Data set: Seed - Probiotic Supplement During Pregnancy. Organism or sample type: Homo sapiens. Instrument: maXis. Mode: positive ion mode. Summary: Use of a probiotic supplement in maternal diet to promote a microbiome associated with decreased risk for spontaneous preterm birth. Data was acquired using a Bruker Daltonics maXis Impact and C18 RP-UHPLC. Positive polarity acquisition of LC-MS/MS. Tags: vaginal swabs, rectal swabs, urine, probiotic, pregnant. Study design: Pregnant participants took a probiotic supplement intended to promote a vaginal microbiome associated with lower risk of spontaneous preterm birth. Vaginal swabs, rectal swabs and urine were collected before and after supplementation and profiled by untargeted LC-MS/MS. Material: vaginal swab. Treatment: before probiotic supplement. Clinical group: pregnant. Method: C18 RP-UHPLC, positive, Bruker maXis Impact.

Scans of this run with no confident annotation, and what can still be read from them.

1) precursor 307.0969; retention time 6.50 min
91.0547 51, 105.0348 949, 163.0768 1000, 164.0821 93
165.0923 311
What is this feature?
Likely CC(COC(=O)c1ccccc1)OC(=O)c1ccccc1 (C17H16O4, [M+Na]+). Likely class: Benzene and substituted derivatives.
Peak assignments: 91.0547: C7H7+; 105.0348: C7H5O+ benzoyl; 163.0768: C10H11O2+; 165.0923: C10H13O2+
Possible structures for C17H16O4 [M+Na]+ (probability): CC(COC(=O)c1ccccc1)OC(=O)c1ccccc1 (0.72); none of these (0.28)

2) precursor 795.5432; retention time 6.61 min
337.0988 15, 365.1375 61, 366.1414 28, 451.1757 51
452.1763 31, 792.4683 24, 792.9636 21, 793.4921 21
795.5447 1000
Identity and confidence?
Tentative composition C39H80NaO14+. This ion alone may not settle the call.

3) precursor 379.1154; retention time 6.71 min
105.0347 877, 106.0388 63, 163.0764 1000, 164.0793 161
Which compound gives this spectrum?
C20H20NaO6+; most likely C20H20O6 as [M+Na]+. No structure assigned. Likely class: Benzene and substituted derivatives.
Peak assignments: 105.0347: C7H5O+
Possible structures for C20H20O6 [M+Na]+ (probability): CC(COC(=O)C(C)OC(=O)c1ccccc1)OC(=O)c1ccccc1 (in silico) (0.06); CC(COC(=O)c1ccccc1)OC(=O)C(C)OC(=O)c1ccccc1 (in silico) (0.04); none of these (0.90)

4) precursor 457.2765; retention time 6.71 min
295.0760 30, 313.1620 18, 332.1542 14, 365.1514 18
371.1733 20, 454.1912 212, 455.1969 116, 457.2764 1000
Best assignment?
Tentative composition C22H42NaO8+. This scan alone may not settle the call.

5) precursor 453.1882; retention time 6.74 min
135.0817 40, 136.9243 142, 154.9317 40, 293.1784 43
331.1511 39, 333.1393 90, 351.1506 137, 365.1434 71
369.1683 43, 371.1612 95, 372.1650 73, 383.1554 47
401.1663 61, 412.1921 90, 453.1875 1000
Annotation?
Tentative composition C24H30NaO7+.
Peak assignments: 135.0817: C9H11O+; 331.1511: C17H24NaO5+; 333.1393: C18H21O6+; 351.1506: C18H23O7+; 369.1683: C20H26NaO5+; 383.1554: C22H23O6+; 401.1663: C22H25O7+; 453.1875: precursor

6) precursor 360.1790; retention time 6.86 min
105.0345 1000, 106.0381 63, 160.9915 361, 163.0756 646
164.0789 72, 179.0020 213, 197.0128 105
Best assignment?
[M+NH4]+ of C20H22O5; best candidate, uncertain: Di(propylene glycol) dibenzoate, CC(COCC(C)OC(=O)c1ccccc1)OC(=O)c1ccccc1. Likely class: Benzene and substituted derivatives.
Peak assignments: 105.0345: C7H5O+; 163.0756: C10H11O2+
Possible structures for C20H22O5 [M+NH4]+ (probability): Di(propylene glycol) dibenzoate, CC(COCC(C)OC(=O)c1ccccc1)OC(=O)c1ccccc1 (0.59); 2-(2-benzoyloxypropoxy)propyl benzoate, CC(COC(=O)c1ccccc1)OCC(C)OC(=O)c1ccccc1 (0.14); 2-(1-benzoyloxypropan-2-yloxy)propyl benzoate, CC(COC(=O)c1ccccc1)OC(C)COC(=O)c1ccccc1 (0.06); 3-(3-benzoyloxypropoxy)propyl benzoate, O=C(OCCCOCCCOC(=O)c1ccccc1)c1ccccc1 (0.04); none of these (0.17)

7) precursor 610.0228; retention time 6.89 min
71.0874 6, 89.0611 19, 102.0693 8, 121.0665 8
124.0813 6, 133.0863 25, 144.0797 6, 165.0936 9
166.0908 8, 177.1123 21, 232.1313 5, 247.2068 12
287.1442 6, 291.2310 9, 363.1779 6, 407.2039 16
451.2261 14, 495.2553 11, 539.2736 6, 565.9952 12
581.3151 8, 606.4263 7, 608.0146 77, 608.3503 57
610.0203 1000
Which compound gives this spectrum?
Low-mass fragments fit 89.0611 C4H9O2+, 71.0874 C5H11+. Commonly read as 89.0611 (polyethylene glycol unit), though other structures fit.

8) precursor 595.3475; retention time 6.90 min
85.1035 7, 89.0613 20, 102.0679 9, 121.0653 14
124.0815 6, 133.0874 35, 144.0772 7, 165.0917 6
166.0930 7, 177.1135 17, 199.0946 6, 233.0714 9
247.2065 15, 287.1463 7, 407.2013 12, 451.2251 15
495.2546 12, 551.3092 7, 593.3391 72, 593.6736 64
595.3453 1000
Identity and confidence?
Low-mass fragments fit 89.0613 C4H9O2+, 85.1035 C6H13+. Commonly read as 89.0613 (polyethylene glycol unit), though other structures fit.

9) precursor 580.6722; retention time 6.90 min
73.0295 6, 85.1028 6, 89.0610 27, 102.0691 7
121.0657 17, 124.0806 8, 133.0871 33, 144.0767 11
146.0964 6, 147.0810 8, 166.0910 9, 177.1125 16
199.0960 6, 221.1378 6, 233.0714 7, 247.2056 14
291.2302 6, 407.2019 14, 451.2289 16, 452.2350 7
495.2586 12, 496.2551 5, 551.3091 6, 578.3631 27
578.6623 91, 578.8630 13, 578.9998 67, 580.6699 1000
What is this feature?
Low-mass fragments fit 89.0610 C4H9O2+, 85.1028 C6H13+, 73.0295 C3H5O2+. Commonly read as 89.0610 (polyethylene glycol unit), though other structures fit.

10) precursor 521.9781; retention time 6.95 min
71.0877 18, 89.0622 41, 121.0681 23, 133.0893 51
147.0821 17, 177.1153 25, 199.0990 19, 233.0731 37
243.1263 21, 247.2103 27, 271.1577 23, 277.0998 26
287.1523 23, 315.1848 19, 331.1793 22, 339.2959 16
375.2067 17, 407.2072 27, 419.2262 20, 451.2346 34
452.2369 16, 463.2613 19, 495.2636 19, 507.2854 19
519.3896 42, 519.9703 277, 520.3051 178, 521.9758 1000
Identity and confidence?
Low-mass fragments fit 89.0622 C4H9O2+, 71.0877 C5H11+.

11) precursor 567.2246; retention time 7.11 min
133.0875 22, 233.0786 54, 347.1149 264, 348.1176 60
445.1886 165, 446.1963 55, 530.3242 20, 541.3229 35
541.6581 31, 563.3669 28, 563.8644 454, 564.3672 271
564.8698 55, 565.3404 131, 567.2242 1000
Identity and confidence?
Tentative composition C29H36NaO10+. This scan alone may not settle the call.

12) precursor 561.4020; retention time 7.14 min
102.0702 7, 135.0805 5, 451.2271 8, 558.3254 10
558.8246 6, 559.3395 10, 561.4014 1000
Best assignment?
Tentative composition C28H58NaO9+. This scan alone may not settle the call.

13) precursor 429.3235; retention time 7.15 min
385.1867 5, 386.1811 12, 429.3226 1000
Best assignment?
Tentative composition C24H45O6+. This scan alone may not settle the call.

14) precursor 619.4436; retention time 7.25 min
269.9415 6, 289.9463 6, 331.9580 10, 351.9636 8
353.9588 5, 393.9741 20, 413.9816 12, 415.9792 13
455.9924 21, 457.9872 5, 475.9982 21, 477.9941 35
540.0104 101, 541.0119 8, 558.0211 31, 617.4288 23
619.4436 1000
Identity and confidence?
Tentative composition C31H64NaO10+. This ion alone may not settle the call.

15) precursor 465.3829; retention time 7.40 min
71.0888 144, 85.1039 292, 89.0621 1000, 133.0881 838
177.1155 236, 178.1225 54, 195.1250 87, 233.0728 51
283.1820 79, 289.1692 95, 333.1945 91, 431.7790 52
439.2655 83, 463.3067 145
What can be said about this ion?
C25H53O7+; most likely C25H52O7 as [M+H]+. No structure assigned. Likely class: Organooxygen compounds. This scan alone may not settle the call.
Peak assignments: 177.1155: C8H17O4+; 195.1250: C8H19O5+
Possible structures for C25H52O7 [M+H]+ (probability): CCCCCCCCCCCCCOCCOCCOCCOCCOCCOCCO (0.27); CC(C)CCCCCCCCCCOCCOCCOCCOCCOCCOCCO (0.04); none of these (0.69)
